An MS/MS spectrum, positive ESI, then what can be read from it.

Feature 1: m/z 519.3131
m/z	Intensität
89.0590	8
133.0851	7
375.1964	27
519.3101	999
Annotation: Ion C24H48NaO10+, likely [M+Na]+ of C24H48O10; structure open. This ion alone may not settle the call. (p = 0.83). RT 8.2 min.
Peaks:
m/z 89.0590 C4H9O2+
m/z 133.0851 C6H13O3+
m/z 375.1964 C16H32NaO8+
m/z 519.3101 C24H48NaO10+ precursor

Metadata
Source given for the study: environmental samples
Instrument: LTQ Orbitrap Elite
This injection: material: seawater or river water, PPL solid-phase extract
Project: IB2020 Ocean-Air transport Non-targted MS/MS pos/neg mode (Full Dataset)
